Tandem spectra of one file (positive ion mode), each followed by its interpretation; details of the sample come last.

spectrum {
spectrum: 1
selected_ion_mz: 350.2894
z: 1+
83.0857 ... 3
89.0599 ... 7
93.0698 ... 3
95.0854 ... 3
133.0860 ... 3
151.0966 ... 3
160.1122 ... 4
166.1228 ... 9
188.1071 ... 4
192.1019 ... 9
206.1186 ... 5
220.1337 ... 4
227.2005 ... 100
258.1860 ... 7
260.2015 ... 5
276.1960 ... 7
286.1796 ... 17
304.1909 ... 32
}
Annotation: Ion formula C18H40NO5+; adduct and structure open. This scan alone may not settle the call. Some main peaks are unassigned, so the spectrum may be mixed. It comes off at 379 s.

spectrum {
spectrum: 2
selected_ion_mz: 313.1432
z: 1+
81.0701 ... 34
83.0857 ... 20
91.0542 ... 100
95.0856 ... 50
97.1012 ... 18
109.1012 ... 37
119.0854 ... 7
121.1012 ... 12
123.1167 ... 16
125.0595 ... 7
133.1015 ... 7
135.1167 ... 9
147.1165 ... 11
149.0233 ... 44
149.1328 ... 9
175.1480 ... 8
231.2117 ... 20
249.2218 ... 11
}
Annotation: Tentatively Benzyl butyl phthalate, CCCCOC(=O)c1ccccc1C(=O)OCc1ccccc1 or a related isomer (C19H20O4, [M+H]+). (p = 0.62). It comes off at 379 s.
Ranked candidates for C19H20O4 [M+H]+: Benzyl butyl phthalate, CCCCOC(=O)c1ccccc1C(=O)OCc1ccccc1 12%; not listed 88%
Annotated peaks: 81.0701: C6H9+; 83.0857: C6H11+; 91.0542: C7H7+; 95.0856: C7H11+; 97.1012: C7H13+; 109.1012: C8H13+; 119.0854: C9H11+ loss of C10H10O4; 121.1012: C9H13+ loss of C10H8O4; 123.1167: C9H15+ loss of C10H6O4; 125.0595: C7H9O2+ loss of C12H12O2; 133.1015: C10H13+ loss of C9H8O4; 135.1167: C10H15+ loss of C9H6O4; 147.1165: C11H15+ loss of C8H6O4; 149.0233: C8H5O3+ loss of C11H16O; 149.1328: C11H17+ loss of C8H4O4

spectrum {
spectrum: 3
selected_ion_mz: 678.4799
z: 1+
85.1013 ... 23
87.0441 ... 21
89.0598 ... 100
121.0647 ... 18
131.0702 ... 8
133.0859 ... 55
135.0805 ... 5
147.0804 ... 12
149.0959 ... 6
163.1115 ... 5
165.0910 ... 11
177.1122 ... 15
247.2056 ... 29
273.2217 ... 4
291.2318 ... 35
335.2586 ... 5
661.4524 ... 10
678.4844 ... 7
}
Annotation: Tentatively CCCCCCCCCc1ccc(OCCOCCOCCOCCOCCOCCOCCOCCOCCOCCO)cc1 or a related isomer (C35H64O11, [M+NH4]+). (p = 0.52). It comes off at 380 s.
Ranked candidates for C35H64O11 [M+NH4]+: CCCCCCCCCc1ccc(OCCOCCOCCOCCOCCOCCOCCOCCOCCOCCO)cc1 18%; CCCCCCC(C)(C)c1ccc(OCCOCCOCCOCCOCCOCCOCCOCCOCCOCCO)cc1 14%; CC(C)CC(C)CC(C)c1ccc(OCCOCCOCCOCCOCCOCCOCCOCCOCCOCCO)cc1 6%; not listed 62%
Annotated peaks: 85.1013: C6H13+; 87.0441: C4H7O2+; 89.0598: C4H9O2+; 121.0647: C8H9O+; 131.0702: C6H11O3+; 133.0859: C6H13O3+; 147.0804: C10H11O+; 149.0959: C10H13O+; 163.1115: C11H15O+; 165.0910: C10H13O2+; 177.1122: C8H17O4+; 247.2056: C17H27O+; 273.2217: C19H29O+; 291.2318: C19H31O2+; 335.2586: C21H35O3+; 661.4524: C35H65O11+ loss of NH3; 678.4844: C35H68NO11+ precursor

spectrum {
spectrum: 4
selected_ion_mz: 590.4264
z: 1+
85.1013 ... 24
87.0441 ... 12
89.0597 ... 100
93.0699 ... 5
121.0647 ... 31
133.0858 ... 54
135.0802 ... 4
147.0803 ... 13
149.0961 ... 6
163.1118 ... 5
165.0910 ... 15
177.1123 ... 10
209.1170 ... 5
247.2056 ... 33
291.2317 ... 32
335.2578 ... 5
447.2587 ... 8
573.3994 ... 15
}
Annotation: Tentatively CCCCCCCCCc1ccc(OCCOCCOCCOCCOCCOCCOCCOCCO)cc1 or a related isomer (C31H56O9, [M+NH4]+). (p = 0.52). It comes off at 381 s.
Ranked candidates for C31H56O9 [M+NH4]+: CCCCCCCCCc1ccc(OCCOCCOCCOCCOCCOCCOCCOCCO)cc1 30%; CCCCCCC(C)(C)c1ccc(OCCOCCOCCOCCOCCOCCOCCOCCO)cc1 20%; not listed 50%
Annotated peaks: 85.1013: C6H13+; 87.0441: C4H7O2+; 93.0699: C7H9+; 121.0647: C8H9O+; 147.0803: C10H11O+; 149.0961: C10H13O+; 163.1118: C11H15O+; 165.0910: C10H13O2+; 209.1170: C12H17O3+; 247.2056: C17H27O+; 291.2317: C19H31O2+; 447.2587: C22H39O9+ loss of C9H21N; 573.3994: C31H57O9+ loss of NH3

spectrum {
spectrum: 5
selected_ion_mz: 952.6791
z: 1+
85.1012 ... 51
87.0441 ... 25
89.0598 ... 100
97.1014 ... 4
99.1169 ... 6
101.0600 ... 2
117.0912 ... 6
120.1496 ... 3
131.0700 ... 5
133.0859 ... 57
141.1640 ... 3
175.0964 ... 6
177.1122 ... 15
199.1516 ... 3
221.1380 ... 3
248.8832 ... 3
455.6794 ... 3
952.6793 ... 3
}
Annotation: Tentatively CCCCCCCCCCCCOCCOCCOCCOCCOCCOCCOCCOCCOCCOCCOCCOCCOCCOCCOCCOCCOCCO or a related isomer (C46H94O18, [M+NH4]+). (p = 0.56). It comes off at 382 s.
Ranked candidates for C46H94O18 [M+NH4]+: CCCCCCCCCCCCOCCOCCOCCOCCOCCOCCOCCOCCOCCOCCOCCOCCOCCOCCOCCOCCOCCO 56%; not listed 44%
Annotated peaks: 85.1012: C6H13+; 87.0441: C4H7O2+; 89.0598: C4H9O2+; 99.1169: C7H15+; 117.0912: C6H13O2+; 131.0700: C6H11O3+; 133.0859: C6H13O3+; 175.0964: C8H15O4+; 177.1122: C8H17O4+; 952.6793: C46H98NO18+ precursor

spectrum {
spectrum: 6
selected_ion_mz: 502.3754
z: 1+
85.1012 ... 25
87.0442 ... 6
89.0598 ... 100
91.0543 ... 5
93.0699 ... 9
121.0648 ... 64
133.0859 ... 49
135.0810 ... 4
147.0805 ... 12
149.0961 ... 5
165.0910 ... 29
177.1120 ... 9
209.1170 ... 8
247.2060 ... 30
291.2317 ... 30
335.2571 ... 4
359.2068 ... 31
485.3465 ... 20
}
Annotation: Tentatively CCCCCCCCCc1ccc(OCCOCCOCCOCCOCCOCCO)cc1 or a related isomer (C27H48O7, [M+NH4]+). Class: Benzene and substituted derivatives. (p = 0.51). It comes off at 383 s.
Ranked candidates for C27H48O7 [M+NH4]+: CCCCCCC(C)(C)c1ccc(OCCOCCOCCOCCOCCOCCO)cc1 21%; CCCCCCCCCc1ccc(OCCOCCOCCOCCOCCOCCO)cc1 14%; not listed 65%
Annotated peaks: 85.1012: C6H13+; 87.0442: C4H7O2+; 91.0543: C7H7+; 93.0699: C7H9+; 121.0648: C8H9O+; 147.0805: C10H11O+; 149.0961: C10H13O+; 165.0910: C10H13O2+; 209.1170: C12H17O3+; 247.2060: C17H27O+; 359.2068: C18H31O7+ loss of C9H21N; 485.3465: C27H49O7+ loss of NH3

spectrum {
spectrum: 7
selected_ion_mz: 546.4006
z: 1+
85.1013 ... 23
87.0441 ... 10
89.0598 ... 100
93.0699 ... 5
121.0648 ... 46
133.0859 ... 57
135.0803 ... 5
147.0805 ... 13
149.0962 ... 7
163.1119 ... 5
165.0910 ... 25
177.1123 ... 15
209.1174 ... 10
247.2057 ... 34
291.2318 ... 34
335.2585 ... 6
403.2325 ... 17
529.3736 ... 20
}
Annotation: Tentatively CCCCCCCCCc1ccc(OCCOCCOCCOCCOCCOCCOCCO)cc1 or a related isomer (C29H52O8, [M+NH4]+). Class: Benzene and substituted derivatives. (p = 0.52). It comes off at 384 s.
Ranked candidates for C29H52O8 [M+NH4]+: CCCCCCCCCc1ccc(OCCOCCOCCOCCOCCOCCOCCO)cc1 22%; CCCCCCC(C)(C)c1ccc(OCCOCCOCCOCCOCCOCCOCCO)cc1 18%; not listed 60%
Annotated peaks: 85.1013: C6H13+; 87.0441: C4H7O2+; 93.0699: C7H9+; 121.0648: C8H9O+; 147.0805: C10H11O+; 149.0962: C10H13O+; 163.1119: C11H15O+; 165.0910: C10H13O2+; 209.1174: C12H17O3+; 247.2057: C17H27O+; 291.2318: C19H31O2+; 403.2325: C20H35O8+ loss of C9H21N; 529.3736: C29H53O8+ loss of NH3

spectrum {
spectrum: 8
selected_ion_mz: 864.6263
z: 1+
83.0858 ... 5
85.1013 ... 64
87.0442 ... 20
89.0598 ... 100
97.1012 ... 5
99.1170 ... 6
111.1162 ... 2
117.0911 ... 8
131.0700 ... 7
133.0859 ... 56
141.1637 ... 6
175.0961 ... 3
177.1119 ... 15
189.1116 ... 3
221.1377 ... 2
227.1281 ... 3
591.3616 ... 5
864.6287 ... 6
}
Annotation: C42H90NO16+; most likely C42H86O16 as [M+NH4]+. No structure assigned. (p = 0.89). It comes off at 384 s.
Ranked candidates for C42H86O16 [M+NH4]+: CCCCCCCCCCCCOCCOCCOCCOCCOCCOCCOCCOCCOCCOCCOCCOCCOCCOCCOCCO 30%; not listed 70%
Annotated peaks: 83.0858: C6H11+; 85.1013: C6H13+; 87.0442: C4H7O2+; 89.0598: C4H9O2+; 97.1012: C7H13+; 99.1170: C7H15+; 117.0911: C6H13O2+; 131.0700: C6H11O3+; 133.0859: C6H13O3+; 141.1637: C10H21+; 177.1119: C8H17O4+; 864.6287: C42H90NO16+ precursor

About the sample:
Organism listed for the study: Homo sapiens
Acquired on: Q Exactive
Material: surface swab
Setting: house
Extract: ethanol
Dataset: Homechem LCMS data
Keywords: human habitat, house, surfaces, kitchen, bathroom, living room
